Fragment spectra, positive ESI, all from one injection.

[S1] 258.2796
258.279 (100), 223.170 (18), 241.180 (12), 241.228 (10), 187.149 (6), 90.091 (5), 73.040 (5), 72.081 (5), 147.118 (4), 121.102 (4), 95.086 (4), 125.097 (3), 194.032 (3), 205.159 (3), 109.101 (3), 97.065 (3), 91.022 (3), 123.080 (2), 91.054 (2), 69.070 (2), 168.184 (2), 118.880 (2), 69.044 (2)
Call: Tentative composition C16H36NO+. A better scan would help confirm this. Retention 4.5 min.

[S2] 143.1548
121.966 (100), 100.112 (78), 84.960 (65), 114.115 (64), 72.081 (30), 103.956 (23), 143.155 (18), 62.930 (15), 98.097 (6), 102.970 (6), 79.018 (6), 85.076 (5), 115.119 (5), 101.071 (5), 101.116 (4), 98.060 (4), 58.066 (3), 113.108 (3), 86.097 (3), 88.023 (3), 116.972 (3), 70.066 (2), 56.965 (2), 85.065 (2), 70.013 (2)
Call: C8H19N2+; most likely C8H18N2 as [M+H]+. No structure assigned. Much of the strong signal is not assigned to this ion. Retention 4.5 min.

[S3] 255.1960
237.185 (100, C15H25O2+ (loss of H2O)), 109.102 (75, C8H13+ (loss of C7H14O3)), 191.180 (66, C14H23+ (loss of CH2O2 + H2O)), 219.174 (47, C15H23O+ (loss of 2 H2O)), 121.101 (44, C9H13+ (loss of C6H14O3)), 83.086 (38, C6H11+ (loss of C9H16O3)), 107.086 (35, C8H11+ (loss of C7H16O3)), 69.070 (34, C5H9+ (loss of C10H18O3)), 135.117 (33, C10H15+ (loss of C5H12O3)), 212.238 (29), 95.086 (27, C7H11+ (loss of C8H16O3)), 123.081 (23, C8H11O+ (loss of C7H16O2)), 179.144 (23, C12H19O+ (loss of C3H8O2)), 151.112 (23, C10H15O+ (loss of C5H12O2)), 89.060 (23), 111.081 (21, C7H11O+ (loss of C8H16O2)), 113.060 (21, C6H9O2+ (loss of C9H18O)), 177.164 (19, C13H21+ (loss of C2H6O3)), 161.133 (19, C12H17+ (loss of C3H10O3)), 137.097 (17, C9H13O+ (loss of C6H14O2)), 175.149 (16, C13H19+ (loss of C2H8O3)), 97.101 (16, C7H13+ (loss of C8H14O3)), 133.101 (14, C10H13+ (loss of C5H14O3)), 111.117 (13, C8H15+ (loss of C7H12O3)), 60.045 (13), 133.086 (13), 232.928 (12), 119.086 (12, C9H11+ (loss of C6H16O3)), 238.189 (12), 123.117 (12, C9H15+ (loss of C6H12O3)), 177.128 (12, C12H17O+ (loss of C3H10O2)), 125.096 (11, C8H13O+ (loss of C7H14O2)), 55.055 (11, C4H7+), 120.988 (10), 159.117 (10, C12H15+ (loss of C3H12O3)), 239.150 (9)
Call: C15H27O3+; most likely C15H26O3 as [M+H]+. No structure assigned. Retention 4.6 min.

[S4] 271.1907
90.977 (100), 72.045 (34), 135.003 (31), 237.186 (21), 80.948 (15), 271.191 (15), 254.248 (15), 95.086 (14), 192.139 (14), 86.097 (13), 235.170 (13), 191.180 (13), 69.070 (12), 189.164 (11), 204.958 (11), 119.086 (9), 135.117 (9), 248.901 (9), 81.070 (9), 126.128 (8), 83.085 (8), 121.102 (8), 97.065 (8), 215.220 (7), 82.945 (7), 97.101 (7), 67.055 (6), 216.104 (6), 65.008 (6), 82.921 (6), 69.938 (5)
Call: Neutral losses: 2 H2O to 235.170. Fragments with one fitting formula: 135.117 C10H15+, 126.128 C8H16N+, 121.102 C9H13+, 97.101 C7H13+, 97.065 C6H9O+, 95.086 C7H11+, 86.097 C5H12N+, 83.085 C6H11+, 81.070 C6H9+, 69.070 C5H9+, 67.055 C5H7+. Retention 4.6 min.

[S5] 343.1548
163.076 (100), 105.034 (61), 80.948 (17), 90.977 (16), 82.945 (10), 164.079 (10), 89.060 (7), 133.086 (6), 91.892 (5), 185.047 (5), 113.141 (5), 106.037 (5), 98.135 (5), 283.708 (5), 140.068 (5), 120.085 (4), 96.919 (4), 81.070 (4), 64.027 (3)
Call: Candidate ion formulas, none certain: C20H23O5+ 0.65. Assuming C20H23O5+: main product ions: 163.076 C10H11O2+, 105.034 C7H5O+. Retention 4.6 min.

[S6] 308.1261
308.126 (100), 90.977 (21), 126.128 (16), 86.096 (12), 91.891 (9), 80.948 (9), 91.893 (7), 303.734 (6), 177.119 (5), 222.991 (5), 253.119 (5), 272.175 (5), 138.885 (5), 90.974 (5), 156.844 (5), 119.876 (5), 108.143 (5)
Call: The ion is C17H19NNaO3+. Another ion of the same compound would help confirm this. Retention 4.6 min.

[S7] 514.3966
59.050 (100, C3H7O+), 89.060 (43, C4H9O2+), 103.075 (27, C5H11O2+), 159.138 (25, C9H19O2+), 57.070 (24, C4H9+), 101.096 (18, C6H13O+), 55.055 (10, C4H7+), 133.086 (9, C6H13O3+), 87.044 (8, C4H7O2+), 147.102 (8, C7H15O3+), 145.122 (7, C8H17O2+), 87.081 (6, C5H11O+), 115.112 (6, C7H15O+), 83.086 (5, C6H11+), 482.131 (5), 201.874 (4), 350.310 (4), 131.107 (4, C7H15O2+), 69.070 (4, C5H9+), 179.170 (4), 509.963 (4), 198.946 (4)
Call: Tentative composition C25H56NO9+. Retention 4.6 min.

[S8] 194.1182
194.118 (100, C11H16NO2+ precursor), 135.044 (29, C8H7O2+ (loss of C3H9N)), 166.087 (25, C9H12NO2+ (loss of C2H4)), 89.060 (14), 179.094 (11, C10H13NO2+•), 135.117 (11, C10H15+ (loss of CHNO2)), 58.066 (11, C3H8N+ (loss of C8H8O2)), 151.063 (6, C8H9NO2+•), 130.017 (5), 133.086 (3), 149.962 (3), 93.070 (3, C7H9+ (loss of C4H7NO2)), 136.048 (3), 131.951 (2), 167.090 (2), 107.086 (2, C8H11+ (loss of C3H5NO2)), 109.959 (2), 172.978 (2), 138.067 (2), 107.049 (1, C7H7O+ (loss of C4H9NO)), 73.029 (1, C3H5O2+ (loss of C8H11N)), 149.060 (1, C9H9O2+ (loss of C2H7N)), 60.045 (1, C2H6NO+ (loss of C9H10O)), 131.974 (1), 83.930 (1), 179.071 (1), 113.940 (1), 72.903 (1), 77.919 (1)
Call: C11H16NO2+; most likely C11H15NO2 as [M+H]+. No structure assigned. Retention 4.7 min.
Possible structures for C11H15NO2 [M+H]+ (probability): Ethyl 4-(dimethylamino)benzoate, CCOC(=O)c1ccc(N(C)C)cc1: 10% | none of these: 90%

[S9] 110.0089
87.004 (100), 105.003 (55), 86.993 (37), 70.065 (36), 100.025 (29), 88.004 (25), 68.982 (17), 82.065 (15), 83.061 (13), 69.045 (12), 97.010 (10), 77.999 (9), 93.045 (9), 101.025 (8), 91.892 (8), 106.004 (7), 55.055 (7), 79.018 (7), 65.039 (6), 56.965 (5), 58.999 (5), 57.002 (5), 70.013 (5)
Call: Probably not a sample metabolite as such: magnesium adduct ion, MgC3H4NO2+. Retention 4.7 min.

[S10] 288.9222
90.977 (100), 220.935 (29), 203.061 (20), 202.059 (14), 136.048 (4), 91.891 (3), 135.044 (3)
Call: Likely inorganic or metal-containing ion. Retention 4.7 min.

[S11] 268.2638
268.264 (100, C17H34NO+ precursor), 73.040 (75), 83.086 (61, C6H11+ (loss of C11H23NO)), 69.070 (53, C5H9+ (loss of C12H25NO)), 226.253 (43, C15H32N+ (loss of C2H2O)), 97.101 (42, C7H13+ (loss of C10H21NO)), 111.117 (30, C8H15+ (loss of C9H19NO)), 90.977 (27), 57.071 (22, C4H9+), 60.045 (19, C2H6NO+), 55.055 (19, C4H7+), 251.201 (18), 125.133 (15, C9H17+ (loss of C8H17NO)), 80.948 (14), 71.086 (14, C5H11+ (loss of C12H23NO)), 61.040 (12), 95.086 (11, C7H11+ (loss of C10H23NO)), 85.102 (10, C6H13+ (loss of C11H21NO)), 227.257 (10), 107.086 (9, C8H11+ (loss of C9H23NO)), 132.987 (8), 109.102 (7, C8H13+ (loss of C9H21NO)), 164.043 (7), 81.070 (6, C6H9+ (loss of C11H25NO)), 79.112 (6), 80.922 (6), 201.162 (6), 63.980 (5), 58.974 (5)
Call: The ion is C17H34NO+. A better scan would help confirm this. Retention 4.7 min.
Possible structures for C17H33NO [M+H]+ (probability): N-[(E)-pentadec-2-enyl]acetamide, CCCCCCCCCCCCC=CCNC(C)=O: 11% | none of these: 89%

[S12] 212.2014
212.202 (100, C13H26NO+ precursor), 141.139 (16), 82.945 (15), 88.076 (15, C4H10NO+ (loss of C9H16)), 126.128 (14, C8H16N+ (loss of C5H10O)), 72.081 (10, C4H10N+ (loss of C9H16O)), 98.097 (10, C6H12N+ (loss of C7H14O)), 81.070 (9, C6H9+ (loss of C7H17NO)), 73.040 (9), 113.060 (8), 69.070 (8, C5H9+ (loss of C8H17NO)), 100.112 (8, C6H14N+ (loss of C7H12O)), 88.953 (8), 83.086 (8, C6H11+ (loss of C7H15NO)), 107.086 (7, C8H11+ (loss of C5H15NO)), 96.081 (7, C6H10N+ (loss of C7H16O)), 95.086 (6, C7H11+ (loss of C6H15NO)), 167.155 (6), 97.101 (5, C7H13+ (loss of C6H13NO)), 70.066 (5, C4H8N+ (loss of C9H18O)), 121.101 (5), 170.154 (4, C10H20NO+ (loss of C3H6)), 58.066 (4, C3H8N+ (loss of C10H18O)), 55.055 (4, C4H7+ (loss of C9H19NO)), 149.941 (4), 194.843 (4), 195.123 (4), 91.891 (4), 199.927 (4), 167.107 (4), 109.065 (3, C7H9O+ (loss of C6H17N)), 71.049 (3, C4H7O+ (loss of C9H19N)), 98.010 (3), 79.021 (3), 65.900 (3), 142.108 (3)
Call: C13H26NO+; most likely C13H25NO as [M+H]+. No structure assigned. Retention 4.7 min.

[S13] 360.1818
163.076 (100, C10H11O2+ (loss of C10H15NO3)), 105.034 (33, C7H5O+), 164.079 (12), 90.977 (8), 97.065 (5, C6H9O+), 126.861 (5), 80.948 (4), 220.906 (4), 317.938 (4), 68.000 (3), 57.049 (3)
Call: [M+NH4]+ of C20H22O5; best candidate, uncertain: Di(propylene glycol) dibenzoate, CC(COCC(C)OC(=O)c1ccccc1)OC(=O)c1ccccc1. Retention 4.7 min.
Possible structures for C20H22O5 [M+NH4]+ (probability): Di(propylene glycol) dibenzoate, CC(COCC(C)OC(=O)c1ccccc1)OC(=O)c1ccccc1: 54% | 2-(2-benzoyloxypropoxy)propyl benzoate, CC(COC(=O)c1ccccc1)OCC(C)OC(=O)c1ccccc1: 14% | 2-(1-benzoyloxypropan-2-yloxy)propyl benzoate, CC(COC(=O)c1ccccc1)OC(C)COC(=O)c1ccccc1: 6% | 3-(3-benzoyloxypropoxy)propyl benzoate, O=C(OCCCOCCCOC(=O)c1ccccc1)c1ccccc1: 4% | none of these: 22%

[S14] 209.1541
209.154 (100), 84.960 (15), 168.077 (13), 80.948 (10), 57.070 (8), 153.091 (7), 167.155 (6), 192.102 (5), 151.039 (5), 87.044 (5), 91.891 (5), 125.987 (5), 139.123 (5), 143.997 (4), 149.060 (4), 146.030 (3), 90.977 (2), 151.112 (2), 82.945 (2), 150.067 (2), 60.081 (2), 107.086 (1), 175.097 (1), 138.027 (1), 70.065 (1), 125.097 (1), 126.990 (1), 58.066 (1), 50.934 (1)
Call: Tentative composition C13H21O2+. The call may need more than this one scan. Retention 4.7 min.

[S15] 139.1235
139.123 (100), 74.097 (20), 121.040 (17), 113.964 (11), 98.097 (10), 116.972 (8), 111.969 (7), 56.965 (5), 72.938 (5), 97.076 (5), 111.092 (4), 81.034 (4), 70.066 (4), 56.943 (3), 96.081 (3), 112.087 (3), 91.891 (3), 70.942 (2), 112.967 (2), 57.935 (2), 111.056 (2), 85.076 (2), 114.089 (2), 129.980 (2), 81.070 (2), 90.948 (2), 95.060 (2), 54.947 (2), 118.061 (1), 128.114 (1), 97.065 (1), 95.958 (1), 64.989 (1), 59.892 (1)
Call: Tentative composition C8H15N2+. May be an in-source fragment. Retention 4.7 min.

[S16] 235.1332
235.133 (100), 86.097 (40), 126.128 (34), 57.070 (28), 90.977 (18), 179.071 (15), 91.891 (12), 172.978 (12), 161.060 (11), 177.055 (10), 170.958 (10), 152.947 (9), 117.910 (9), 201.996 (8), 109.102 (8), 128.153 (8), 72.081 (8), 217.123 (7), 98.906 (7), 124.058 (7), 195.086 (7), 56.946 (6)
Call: Neutral losses: H2O to 217.123, C4H8 to 179.071. Fragments with one fitting formula: 126.128 C8H16N+, 109.102 C8H13+, 86.097 C5H12N+, 72.081 C4H10N+, 57.070 C4H9+. Possible markers: 86.097 (leucine or isoleucine immonium). Retention 4.8 min.

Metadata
Species: Homo sapiens
Instrument: Q Exactive
Run details: material: serum
Data set: U19 T1000 Serum Untargeted Metabolomics
